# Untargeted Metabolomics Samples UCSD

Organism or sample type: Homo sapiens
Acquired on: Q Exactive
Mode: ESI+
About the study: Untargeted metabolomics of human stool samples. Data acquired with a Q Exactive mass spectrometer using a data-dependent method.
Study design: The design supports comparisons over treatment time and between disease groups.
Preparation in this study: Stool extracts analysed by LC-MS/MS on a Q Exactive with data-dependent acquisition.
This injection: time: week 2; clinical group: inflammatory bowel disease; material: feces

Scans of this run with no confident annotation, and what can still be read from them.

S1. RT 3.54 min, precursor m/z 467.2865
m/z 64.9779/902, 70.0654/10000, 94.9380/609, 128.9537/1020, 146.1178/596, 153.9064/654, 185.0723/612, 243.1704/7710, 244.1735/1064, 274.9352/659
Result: Low-mass fragments fit 146.1178 C7H16NO2+, 70.0654 C4H8N+. No formula scored well. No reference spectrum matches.

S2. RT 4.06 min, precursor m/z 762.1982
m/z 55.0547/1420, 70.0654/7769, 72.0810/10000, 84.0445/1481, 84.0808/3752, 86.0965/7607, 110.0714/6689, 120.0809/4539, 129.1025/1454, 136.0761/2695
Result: Low-mass fragments fit 136.0761 C8H10NO+, 129.1025 C6H13N2O+, 120.0809 C8H10N+, 110.0714 C5H8N3+, 86.0965 C5H12N+, 84.0808 C5H10N+, 84.0445 C4H6NO+, 72.0810 C4H10N+, 70.0654 C4H8N+, 55.0547 C4H7+. No formula scored well. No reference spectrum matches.

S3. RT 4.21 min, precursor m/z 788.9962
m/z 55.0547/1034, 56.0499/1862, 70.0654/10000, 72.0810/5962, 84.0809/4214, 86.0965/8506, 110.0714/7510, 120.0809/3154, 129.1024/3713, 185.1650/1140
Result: Low-mass fragments fit 129.1024 C6H13N2O+, 120.0809 C8H10N+, 110.0714 C5H8N3+, 86.0965 C5H12N+, 84.0809 C5H10N+, 72.0810 C4H10N+, 70.0654 C4H8N+, 56.0499 C3H6N+, 55.0547 C4H7+. No formula scored well. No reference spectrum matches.

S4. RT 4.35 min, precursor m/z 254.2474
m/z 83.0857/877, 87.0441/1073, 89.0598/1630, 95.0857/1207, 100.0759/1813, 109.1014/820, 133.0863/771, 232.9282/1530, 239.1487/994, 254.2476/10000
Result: Tentative composition C16H32NO+.

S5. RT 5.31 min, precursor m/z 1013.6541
m/z 86.0966/1047 [C5H12N+], 104.1070/10000 [C5H14NO+], 105.1105/641, 144.1295/503, 459.2476/1002, 518.3227/554, 663.2081/466, 665.4506/478, 761.1306/523, 921.5956/486
Result: Probably LPC 16:0, C24H50NO7P, as [2M+Na]+. This ion alone may not settle the call. Estimated probability 0.84.

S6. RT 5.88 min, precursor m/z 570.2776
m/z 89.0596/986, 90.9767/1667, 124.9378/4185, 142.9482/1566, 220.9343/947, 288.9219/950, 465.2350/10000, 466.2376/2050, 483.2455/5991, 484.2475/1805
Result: Low-mass fragments fit 89.0596 C4H9O2+. No formula scored well. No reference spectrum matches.

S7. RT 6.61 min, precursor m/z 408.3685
m/z 89.0597/9517, 107.0704/742 [C4H11O3+], 133.0862/4768, 151.0967/789 [C6H15O4+], 177.1123/806, 195.1231/10000 [C8H19O5+], 196.1264/890
Result: [M+NH4]+ of C22H46O5; a weak lead is 2-[2-[2-(2-tetradecoxyethoxy)ethoxy]ethoxy]ethanol, CCCCCCCCCCCCCCOCCOCCOCCOCCO or something close to it. Estimated probability 0.64.
Possible structures for C22H46O5 [M+NH4]+ (probability): 0.64 2-[2-[2-(2-tetradecoxyethoxy)ethoxy]ethoxy]ethanol, CCCCCCCCCCCCCCOCCOCCOCCOCCO; 0.36 something else
